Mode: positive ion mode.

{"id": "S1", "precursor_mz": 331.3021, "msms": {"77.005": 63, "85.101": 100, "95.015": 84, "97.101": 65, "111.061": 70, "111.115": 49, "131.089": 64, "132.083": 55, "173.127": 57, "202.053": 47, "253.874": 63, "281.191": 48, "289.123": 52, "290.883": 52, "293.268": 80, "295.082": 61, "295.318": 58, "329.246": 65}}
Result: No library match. Formula: undetermined. Small ions: 111.115 C8H15+, 97.101 C7H13+, 85.101 C6H13+. Retention time: 507 s.

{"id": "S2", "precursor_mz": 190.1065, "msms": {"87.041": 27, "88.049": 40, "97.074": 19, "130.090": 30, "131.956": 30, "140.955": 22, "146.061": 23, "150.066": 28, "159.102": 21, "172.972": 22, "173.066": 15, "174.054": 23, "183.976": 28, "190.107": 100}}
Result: Tentative composition C8H16NO4+. This scan alone may not settle the call. Much of the strong signal is not assigned to this ion. Retention time: 508 s.

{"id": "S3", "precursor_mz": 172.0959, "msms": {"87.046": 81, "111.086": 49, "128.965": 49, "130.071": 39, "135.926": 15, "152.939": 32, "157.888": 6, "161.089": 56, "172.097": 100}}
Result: Ion formula C8H14NO3+; adduct and structure open. This scan alone may not settle the call. Much of the strong signal is not assigned to this ion. Retention time: 508 s.

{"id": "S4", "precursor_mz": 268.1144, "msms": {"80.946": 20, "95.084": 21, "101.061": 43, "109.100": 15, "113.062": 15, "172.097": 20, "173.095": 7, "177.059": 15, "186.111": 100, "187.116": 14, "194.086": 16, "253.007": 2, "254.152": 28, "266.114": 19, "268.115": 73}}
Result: Tentative composition C11H19NNaO5+. This scan alone may not settle the call. Retention time: 507 s.

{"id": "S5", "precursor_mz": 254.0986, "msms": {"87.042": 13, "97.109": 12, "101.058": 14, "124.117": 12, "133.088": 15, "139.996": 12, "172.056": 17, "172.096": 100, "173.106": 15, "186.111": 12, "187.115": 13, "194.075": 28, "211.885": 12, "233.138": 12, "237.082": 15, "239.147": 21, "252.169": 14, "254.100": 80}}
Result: Ion formula C10H17NNaO5+; adduct and structure open. This scan alone may not settle the call. Retention time: 501 s.

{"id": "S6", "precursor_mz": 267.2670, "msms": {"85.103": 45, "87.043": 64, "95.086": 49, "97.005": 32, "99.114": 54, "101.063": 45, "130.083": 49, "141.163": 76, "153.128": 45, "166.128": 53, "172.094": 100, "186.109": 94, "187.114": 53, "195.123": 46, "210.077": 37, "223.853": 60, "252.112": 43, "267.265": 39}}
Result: Tentative composition C18H35O+. This scan alone may not settle the call. Much of the strong signal is not assigned to this ion. Retention time: 510 s.

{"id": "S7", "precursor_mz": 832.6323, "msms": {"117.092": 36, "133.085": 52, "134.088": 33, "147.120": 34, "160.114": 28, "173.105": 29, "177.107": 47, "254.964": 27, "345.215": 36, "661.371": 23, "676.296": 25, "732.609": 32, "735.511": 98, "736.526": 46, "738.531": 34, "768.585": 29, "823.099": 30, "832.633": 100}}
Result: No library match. Formula: undetermined. Retention time: 487 s.

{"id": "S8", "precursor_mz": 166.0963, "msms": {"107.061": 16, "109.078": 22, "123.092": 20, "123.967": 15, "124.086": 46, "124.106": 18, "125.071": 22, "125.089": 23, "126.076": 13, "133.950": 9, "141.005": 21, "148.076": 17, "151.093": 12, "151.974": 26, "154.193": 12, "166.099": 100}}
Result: Ion formula C8H12N3O+; adduct and structure open. This scan alone may not settle the call. Retention time: 559 s.

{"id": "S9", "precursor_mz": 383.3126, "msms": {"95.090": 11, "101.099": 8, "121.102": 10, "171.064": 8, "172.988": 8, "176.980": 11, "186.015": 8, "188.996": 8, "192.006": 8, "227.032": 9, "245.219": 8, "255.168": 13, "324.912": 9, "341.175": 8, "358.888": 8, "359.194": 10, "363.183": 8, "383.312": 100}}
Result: Tentative composition C21H44NaO4+. Another ion of the same compound would help confirm this. Retention time: 482 s.

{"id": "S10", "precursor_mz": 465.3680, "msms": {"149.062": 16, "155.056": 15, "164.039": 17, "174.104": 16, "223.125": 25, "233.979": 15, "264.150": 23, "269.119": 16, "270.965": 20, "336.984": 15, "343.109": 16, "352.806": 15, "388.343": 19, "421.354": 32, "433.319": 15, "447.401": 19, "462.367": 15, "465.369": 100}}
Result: Tentative composition C30H50NaO2+. Another ion of the same compound would help confirm this. Much of the strong signal is not assigned to this ion. Retention time: 544 s.

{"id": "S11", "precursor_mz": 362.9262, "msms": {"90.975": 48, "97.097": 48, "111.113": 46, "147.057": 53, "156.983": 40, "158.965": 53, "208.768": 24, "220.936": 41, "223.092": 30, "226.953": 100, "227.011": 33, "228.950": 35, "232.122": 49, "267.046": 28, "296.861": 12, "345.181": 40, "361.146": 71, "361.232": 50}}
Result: Reads as inorganic or metal-containing ion. This scan alone may not settle the call. Retention time: 570 s.

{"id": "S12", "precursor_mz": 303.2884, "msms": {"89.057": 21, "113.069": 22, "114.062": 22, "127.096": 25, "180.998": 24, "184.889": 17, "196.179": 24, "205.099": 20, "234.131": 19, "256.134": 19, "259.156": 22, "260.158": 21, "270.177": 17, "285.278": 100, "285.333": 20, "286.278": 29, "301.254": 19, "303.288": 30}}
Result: Tentative composition C18H39O3+. Another ion of the same compound would help confirm this. Much of the strong signal is not assigned to this ion. Retention time: 509 s.

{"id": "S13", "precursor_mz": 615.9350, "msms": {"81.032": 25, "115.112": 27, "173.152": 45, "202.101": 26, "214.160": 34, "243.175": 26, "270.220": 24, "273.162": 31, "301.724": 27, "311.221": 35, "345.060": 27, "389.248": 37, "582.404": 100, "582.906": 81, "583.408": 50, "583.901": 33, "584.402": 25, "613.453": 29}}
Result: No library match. Formula: undetermined. Retention time: 540 s.

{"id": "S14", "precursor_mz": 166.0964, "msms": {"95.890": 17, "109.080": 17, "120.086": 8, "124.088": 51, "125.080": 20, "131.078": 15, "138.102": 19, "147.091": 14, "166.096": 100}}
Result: Tentative composition C8H12N3O+. This scan alone may not settle the call. Retention time: 508 s.

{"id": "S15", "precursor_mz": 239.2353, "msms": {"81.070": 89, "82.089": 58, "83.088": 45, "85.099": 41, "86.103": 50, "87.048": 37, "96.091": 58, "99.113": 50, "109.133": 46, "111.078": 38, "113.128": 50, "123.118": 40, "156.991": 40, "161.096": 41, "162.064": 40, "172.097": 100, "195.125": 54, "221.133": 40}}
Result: Tentative composition C16H31O+. This scan alone may not settle the call. Much of the strong signal is not assigned to this ion. Retention time: 474 s.

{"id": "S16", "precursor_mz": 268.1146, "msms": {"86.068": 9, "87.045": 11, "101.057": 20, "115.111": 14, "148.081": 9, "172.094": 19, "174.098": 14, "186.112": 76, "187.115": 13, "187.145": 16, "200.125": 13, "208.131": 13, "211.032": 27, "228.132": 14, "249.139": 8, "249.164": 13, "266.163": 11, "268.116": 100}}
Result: Ion formula C11H19NNaO5+; adduct and structure open. This scan alone may not settle the call. Retention time: 544 s.

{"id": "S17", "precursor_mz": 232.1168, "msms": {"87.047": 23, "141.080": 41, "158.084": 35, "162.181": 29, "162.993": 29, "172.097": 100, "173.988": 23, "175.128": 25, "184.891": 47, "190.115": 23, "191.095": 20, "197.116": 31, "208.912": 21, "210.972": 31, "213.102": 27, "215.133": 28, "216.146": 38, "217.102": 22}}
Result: Tentative composition C10H18NO5+. This scan alone may not settle the call. Much of the strong signal is not assigned to this ion. Retention time: 561 s.

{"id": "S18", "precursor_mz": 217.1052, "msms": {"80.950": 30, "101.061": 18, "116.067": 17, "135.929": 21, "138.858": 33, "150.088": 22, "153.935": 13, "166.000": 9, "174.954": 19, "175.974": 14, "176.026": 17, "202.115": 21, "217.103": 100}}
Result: Reads as inorganic or metal-containing ion. This scan alone may not settle the call. Retention time: 529 s.

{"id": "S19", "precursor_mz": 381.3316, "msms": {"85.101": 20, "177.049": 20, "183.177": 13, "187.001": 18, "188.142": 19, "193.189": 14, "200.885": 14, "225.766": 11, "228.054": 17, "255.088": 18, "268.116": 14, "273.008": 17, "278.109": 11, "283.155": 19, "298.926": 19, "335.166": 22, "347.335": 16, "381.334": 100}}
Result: Tentative composition C22H46NaO3+. Another ion of the same compound would help confirm this. Much of the strong signal is not assigned to this ion. Retention time: 542 s.

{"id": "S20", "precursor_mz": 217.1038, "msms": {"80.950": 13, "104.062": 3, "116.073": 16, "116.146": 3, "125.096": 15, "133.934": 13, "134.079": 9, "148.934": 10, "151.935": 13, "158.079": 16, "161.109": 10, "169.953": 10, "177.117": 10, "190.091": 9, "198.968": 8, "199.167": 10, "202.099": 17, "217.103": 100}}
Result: Reads as inorganic or metal-containing ion. This scan alone may not settle the call. Retention time: 561 s.

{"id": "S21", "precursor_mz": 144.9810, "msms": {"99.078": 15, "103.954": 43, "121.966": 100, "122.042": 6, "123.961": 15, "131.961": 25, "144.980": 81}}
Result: Reads as inorganic or metal-containing ion. Retention time: 517 s.

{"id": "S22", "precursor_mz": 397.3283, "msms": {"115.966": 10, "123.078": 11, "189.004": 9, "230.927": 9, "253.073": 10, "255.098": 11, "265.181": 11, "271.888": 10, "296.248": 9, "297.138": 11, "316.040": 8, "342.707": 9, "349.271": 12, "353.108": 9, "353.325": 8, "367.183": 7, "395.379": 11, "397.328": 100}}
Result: Tentative composition C24H45O4+. This scan alone may not settle the call. Retention time: 500 s.

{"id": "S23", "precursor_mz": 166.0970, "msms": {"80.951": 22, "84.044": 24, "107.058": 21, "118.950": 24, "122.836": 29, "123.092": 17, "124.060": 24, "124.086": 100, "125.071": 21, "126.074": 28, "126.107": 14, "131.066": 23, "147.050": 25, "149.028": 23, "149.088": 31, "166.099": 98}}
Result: Tentative composition C8H12N3O+. This scan alone may not settle the call. Retention time: 533 s.

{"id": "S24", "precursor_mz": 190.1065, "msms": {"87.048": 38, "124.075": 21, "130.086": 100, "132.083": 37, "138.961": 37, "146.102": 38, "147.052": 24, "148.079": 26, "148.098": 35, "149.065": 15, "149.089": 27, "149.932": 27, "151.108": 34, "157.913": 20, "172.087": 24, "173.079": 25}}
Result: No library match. Formula: undetermined. Precursor loses NH3 to 173.079, C2H4O2 to 130.086. Retention time: 573 s.

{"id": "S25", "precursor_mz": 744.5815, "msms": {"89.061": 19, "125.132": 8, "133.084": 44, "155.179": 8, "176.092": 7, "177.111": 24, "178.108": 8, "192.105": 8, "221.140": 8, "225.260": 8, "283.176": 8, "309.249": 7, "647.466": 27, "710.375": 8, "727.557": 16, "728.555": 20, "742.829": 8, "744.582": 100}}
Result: Tentative composition C38H82NO12+. Retention time: 486 s.

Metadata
Organism or sample type: Homo sapiens
Acquired on: maXis
Run details: treatment: personal products before study; material: skin swab, Arm; time: week 0; clinical group: healthy; method: C18 positive ESI, maXis Q-TOF
Title: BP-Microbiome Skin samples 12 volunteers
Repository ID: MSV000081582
